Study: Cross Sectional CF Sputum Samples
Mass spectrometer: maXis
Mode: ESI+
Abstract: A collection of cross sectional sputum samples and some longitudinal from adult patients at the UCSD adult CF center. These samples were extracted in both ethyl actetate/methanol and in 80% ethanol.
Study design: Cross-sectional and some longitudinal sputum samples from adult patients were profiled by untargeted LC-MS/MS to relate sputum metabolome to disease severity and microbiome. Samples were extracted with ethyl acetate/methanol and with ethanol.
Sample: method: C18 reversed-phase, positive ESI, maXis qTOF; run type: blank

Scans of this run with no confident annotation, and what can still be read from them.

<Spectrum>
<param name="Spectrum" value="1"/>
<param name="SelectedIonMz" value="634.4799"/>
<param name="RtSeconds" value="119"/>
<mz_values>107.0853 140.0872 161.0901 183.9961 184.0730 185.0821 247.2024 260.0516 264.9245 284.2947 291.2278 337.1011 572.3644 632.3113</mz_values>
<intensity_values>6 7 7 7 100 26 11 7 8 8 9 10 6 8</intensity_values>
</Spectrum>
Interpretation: C34H69NO7P+; most likely C34H68NO7P as [M+H]+. No structure assigned. Class: Glycerophospholipids.
Peak assignments: 284.2947 C18H38NO+ | 107.0853 C8H11+

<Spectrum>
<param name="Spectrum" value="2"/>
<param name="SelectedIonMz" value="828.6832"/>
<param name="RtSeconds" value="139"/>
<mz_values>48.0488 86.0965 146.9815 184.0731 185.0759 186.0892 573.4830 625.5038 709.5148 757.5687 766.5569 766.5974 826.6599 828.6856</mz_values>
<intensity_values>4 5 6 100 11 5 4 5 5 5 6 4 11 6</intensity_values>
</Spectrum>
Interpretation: C48H95NO7P+; most likely C48H94NO7P as [M+H]+. No structure assigned. Class: Glycerophospholipids.
Peak assignments: 828.6856 C48H95NO7P+ precursor | 186.0892 C5H17NO4P+ | 86.0965 C5H12N+

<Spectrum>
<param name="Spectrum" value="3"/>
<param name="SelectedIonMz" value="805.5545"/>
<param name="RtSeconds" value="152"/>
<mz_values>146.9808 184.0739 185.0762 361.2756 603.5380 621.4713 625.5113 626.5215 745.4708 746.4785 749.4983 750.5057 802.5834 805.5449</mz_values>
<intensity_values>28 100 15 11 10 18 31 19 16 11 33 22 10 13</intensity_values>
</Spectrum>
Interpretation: Ion formula probably C46H79NO8P+. The selected precursor is its M+1 isotope peak.

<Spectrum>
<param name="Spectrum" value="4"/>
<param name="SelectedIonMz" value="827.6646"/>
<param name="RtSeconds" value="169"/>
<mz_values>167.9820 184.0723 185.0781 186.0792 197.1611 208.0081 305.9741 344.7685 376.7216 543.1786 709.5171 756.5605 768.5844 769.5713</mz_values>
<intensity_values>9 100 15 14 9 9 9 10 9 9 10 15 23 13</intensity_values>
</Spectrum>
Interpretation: Ion formula probably C47H92N2O7P+.

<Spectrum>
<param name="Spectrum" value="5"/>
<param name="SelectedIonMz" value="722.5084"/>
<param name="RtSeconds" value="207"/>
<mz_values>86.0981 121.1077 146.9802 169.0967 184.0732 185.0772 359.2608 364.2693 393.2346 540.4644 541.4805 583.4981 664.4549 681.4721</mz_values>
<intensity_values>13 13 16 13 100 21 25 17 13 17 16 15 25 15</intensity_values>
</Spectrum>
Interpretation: Ion formula probably C41H73NO7P+.
